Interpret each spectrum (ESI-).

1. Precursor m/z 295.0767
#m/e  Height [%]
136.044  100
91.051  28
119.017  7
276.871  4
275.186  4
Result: Ranked ion formulas (unconfirmed): C13H15N2O4S- (59% of fragment height). It comes off at 11.7 min. Energy setting: 77.

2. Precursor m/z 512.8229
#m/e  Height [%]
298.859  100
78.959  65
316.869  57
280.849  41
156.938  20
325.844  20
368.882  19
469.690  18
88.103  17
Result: Likely inorganic or metal-containing ion. Estimated probability 0.80. It comes off at 12.5 min. Energy setting: 77.

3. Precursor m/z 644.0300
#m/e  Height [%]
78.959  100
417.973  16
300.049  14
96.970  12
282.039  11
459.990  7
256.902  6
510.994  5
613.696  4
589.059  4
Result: Likely inorganic or metal-containing ion. Estimated probability 0.80. It comes off at 12.1 min. Energy setting: 77.

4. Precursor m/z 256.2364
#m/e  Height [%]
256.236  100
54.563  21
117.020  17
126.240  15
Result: Ion formula probably C16H31O2-. What was isolated is the M+1 isotope of that ion. It comes off at 12.0 min. Energy setting: 77.

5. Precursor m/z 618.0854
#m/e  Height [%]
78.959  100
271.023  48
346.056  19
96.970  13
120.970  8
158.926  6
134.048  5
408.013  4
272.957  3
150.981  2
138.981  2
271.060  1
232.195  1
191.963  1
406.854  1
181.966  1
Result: [M-H]- of C17H27N5O16P2; probably ADP-glycero-manno-heptose, Nc1ncnc2c1ncn2C1OC(COP(=O)(O)OP(=O)(O)OC2OC(C(O)CO)C(O)C(O)C2O)C(O)C1O or a near isomer. Likely class: Purine nucleotides. Estimated probability 0.78. It comes off at 12.8 min. Energy setting: 77.
Fragment ions: 134.048: C5H4N5- | 120.970: C2H2O4P- | 96.970: H2O4P- | 78.959: O3P-
Candidates for C17H27N5O16P2 [M-H]-, with the chance of each: ADP-glycero-manno-heptose, Nc1ncnc2c1ncn2C1OC(COP(=O)(O)OP(=O)(O)OC2OC(C(O)CO)C(O)C(O)C2O)C(O)C1O (78%) | something else (22%)

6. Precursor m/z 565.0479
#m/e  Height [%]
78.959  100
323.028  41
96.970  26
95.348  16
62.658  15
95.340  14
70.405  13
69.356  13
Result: [M-H]- of C15H24N2O17P2; probably Uridine diphosphate glucose, O=c1nc(O)ccn1C1OC(COP(=O)(O)OP(=O)(O)OC2OC(CO)C(O)C(O)C2O)C(O)C1O or a near isomer. Likely class: Pyrimidine nucleotides. Estimated probability 0.74. It comes off at 12.8 min. Energy setting: 77.
Fragment ions: 323.028: C9H12N2O9P- | 96.970: H2O4P- | 78.959: O3P-
Candidates for C15H24N2O17P2 [M-H]-, with the chance of each: Uridine diphosphate glucose, O=c1nc(O)ccn1C1OC(COP(=O)(O)OP(=O)(O)OC2OC(CO)C(O)C(O)C2O)C(O)C1O (74%) | O=c1ccn(C2OC(COP(=O)(O)OP(=O)(O)OC3OC(C(O)CO)C(O)C3O)C(O)C2O)c(=O)[nH]1 (7%) | O=CC(O)C(O)C(O)C(CO)OP(=O)(OCC1OC(n2ccc(=O)[nH]c2=O)C(O)C1O)OP(=O)(O)O (4%) | something else (15%)

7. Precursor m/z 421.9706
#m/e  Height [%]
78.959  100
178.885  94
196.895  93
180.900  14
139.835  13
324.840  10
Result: Likely inorganic or metal-containing ion. Estimated probability 0.80. It comes off at 12.8 min. Energy setting: 77.

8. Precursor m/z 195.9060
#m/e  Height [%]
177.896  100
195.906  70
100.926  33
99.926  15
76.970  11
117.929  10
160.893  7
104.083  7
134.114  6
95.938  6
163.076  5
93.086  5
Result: Likely inorganic or metal-containing ion. Estimated probability 0.80. It comes off at 12.8 min. Energy setting: 77.

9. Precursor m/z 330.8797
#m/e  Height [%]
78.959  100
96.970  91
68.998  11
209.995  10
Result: Likely inorganic or metal-containing ion. Estimated probability 0.65. It comes off at 12.5 min. Energy setting: 77.

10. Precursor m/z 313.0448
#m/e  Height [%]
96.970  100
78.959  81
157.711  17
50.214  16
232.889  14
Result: C8H14N2O9P-; most likely C8H15N2O9P as [M-H]-. No structure assigned. Estimated probability 0.90. It comes off at 12.2 min. Energy setting: 77.
Fragment ions: 96.970: H2O4P- | 78.959: O3P-
Candidates for C8H15N2O9P [M-H]-, with the chance of each: Phosphoribosyl-N-formylglycineamide, O=CNCC(=O)NC1OC(COP(=O)(O)O)C(O)C1O (43%) | NC(=O)CNC(=O)C1OC(COP(=O)(O)O)C(O)C1O (5%) | something else (52%)

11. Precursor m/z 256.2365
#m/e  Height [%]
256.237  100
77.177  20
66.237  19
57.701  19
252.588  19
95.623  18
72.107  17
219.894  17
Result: Ion formula probably C16H31O2-. What was isolated is the M+1 isotope of that ion. It comes off at 11.7 min. Energy setting: 77.

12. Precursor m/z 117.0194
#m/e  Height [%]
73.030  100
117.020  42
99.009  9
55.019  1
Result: [M-H]- of C4H6O4; a weak lead is Succinic acid, O=C(O)CCC(=O)O or something close to it. Estimated probability 0.62. It comes off at 12.0 min. Energy setting: 77.
Fragment ions: 117.020: C4H5O4- precursor | 99.009: C4H3O3- loss of H2O | 73.030: C3H5O2- loss of CO2
Candidates for C4H6O4 [M-H]-, with the chance of each: Succinic acid, O=C(O)CCC(=O)O (44%) | something else (56%)

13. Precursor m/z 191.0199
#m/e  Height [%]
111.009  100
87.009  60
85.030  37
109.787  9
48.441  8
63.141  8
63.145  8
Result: [M-H]- of C6H8O7; probably Citric acid, O=C(O)CC(O)(CC(=O)O)C(=O)O or a near isomer. Likely class: Carboxylic acids and derivatives. Estimated probability 0.72. It comes off at 12.5 min. Energy setting: 77.
Fragment ions: 111.009: C5H3O3- loss of CH4O4 | 87.009: C3H3O3- | 85.030: C4H5O2-
Candidates for C6H8O7 [M-H]-, with the chance of each: Citric acid, O=C(O)CC(O)(CC(=O)O)C(=O)O (44%) | something else (56%)

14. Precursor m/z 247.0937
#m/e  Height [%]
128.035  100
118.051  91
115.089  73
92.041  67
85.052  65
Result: Ion formula probably C9H15N2O6-. Likely class: Carboxylic acids and derivatives. Estimated probability 0.89. It comes off at 12.3 min. Energy setting: 77.
Fragment ions: 128.035: C5H6NO3- | 118.051: C4H8NO3- | 115.089: C5H11N2O-

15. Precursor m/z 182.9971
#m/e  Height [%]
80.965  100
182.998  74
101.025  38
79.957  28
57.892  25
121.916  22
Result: Ion formula probably C4H7O6S-. Estimated probability 0.90. It comes off at 12.5 min. Energy setting: 77.
Fragment ions: 182.998: C4H7O6S- precursor | 101.025: C4H5O3- loss of H2O3S | 80.965: HO3S-

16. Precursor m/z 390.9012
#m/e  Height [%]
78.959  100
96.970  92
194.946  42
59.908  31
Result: Likely inorganic or metal-containing ion. Estimated probability 0.80. It comes off at 12.5 min. Energy setting: 77.

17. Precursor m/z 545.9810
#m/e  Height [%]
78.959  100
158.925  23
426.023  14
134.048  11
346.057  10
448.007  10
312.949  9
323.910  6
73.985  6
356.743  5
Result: Likely inorganic or metal-containing ion. A better scan would help confirm this. Estimated probability 0.78. It comes off at 12.7 min. Energy setting: 77.

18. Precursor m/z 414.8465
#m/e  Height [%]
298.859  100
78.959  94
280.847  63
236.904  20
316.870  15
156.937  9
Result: Likely inorganic or metal-containing ion. Estimated probability 0.80. It comes off at 12.5 min. Energy setting: 77.

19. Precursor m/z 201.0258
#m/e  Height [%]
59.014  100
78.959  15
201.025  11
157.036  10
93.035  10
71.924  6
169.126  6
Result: Precursor loses CO2 to 157.036. It comes off at 12.7 min. Energy setting: 77.

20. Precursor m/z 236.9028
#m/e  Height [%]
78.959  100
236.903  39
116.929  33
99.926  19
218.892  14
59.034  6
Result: Likely inorganic or metal-containing ion. Estimated probability 0.80. It comes off at 12.6 min. Energy setting: 77.

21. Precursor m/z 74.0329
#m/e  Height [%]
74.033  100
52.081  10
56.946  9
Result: Ion formula probably C3H5O2-. What was isolated is the M+1 isotope of that ion. It comes off at 12.0 min. Energy setting: 77.

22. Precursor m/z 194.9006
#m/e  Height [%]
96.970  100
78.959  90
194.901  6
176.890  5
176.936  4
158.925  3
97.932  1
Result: Likely inorganic or metal-containing ion. Estimated probability 0.80. The spectrum may be mixed. It comes off at 12.5 min. Energy setting: 77.

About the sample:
Source: Escherichia coli
MS platform: Thermo Orbitrap Exploris 240
Time: 0 h
Dose: 4x MIC
Strain: clinical isolate
Material: bacterial cell pellet
Project: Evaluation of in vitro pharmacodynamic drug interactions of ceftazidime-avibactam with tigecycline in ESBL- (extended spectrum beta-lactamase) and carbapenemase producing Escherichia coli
